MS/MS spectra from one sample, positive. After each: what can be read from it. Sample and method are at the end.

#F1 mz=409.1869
216.1147:7354 <C12H14N3O+> | 199.0856:1565 <C9H13NO4+•> | 187.0888:10000 | 171.0953:2485 | 169.0748:1661 <C8H11NO3+•> | 159.0920:2255 <C10H11N2+> | 158.0840:1729 <C10H10N2+•> | 144.0848:1840 | 132.0811:6455 <C9H10N+> | 120.0826:2167.
Annotation?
Ion formula C22H25N4O4+; adduct and structure open. Likely class: Carboxylic acids and derivatives. Eluted at 207 s.

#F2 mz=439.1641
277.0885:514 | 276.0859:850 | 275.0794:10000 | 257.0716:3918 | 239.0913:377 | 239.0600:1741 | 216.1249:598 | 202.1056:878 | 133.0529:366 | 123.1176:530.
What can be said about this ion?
By mass alone: 123.1176 C9H15+. Candidate ion formulas, none certain: C19H27N4O6S+ 0.08. Eluted at 219 s.

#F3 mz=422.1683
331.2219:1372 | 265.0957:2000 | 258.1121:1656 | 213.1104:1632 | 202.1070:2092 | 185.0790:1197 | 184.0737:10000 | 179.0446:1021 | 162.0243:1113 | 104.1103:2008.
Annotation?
Candidate ion formulas, none certain: C16H29N3O8P+ 0.08. Eluted at 249 s.

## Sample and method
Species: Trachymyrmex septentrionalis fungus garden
Instrument: maXis
Material: fungus garden
Method: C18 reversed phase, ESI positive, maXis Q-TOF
Extract: dichloromethane:methanol 2:1
Dataset: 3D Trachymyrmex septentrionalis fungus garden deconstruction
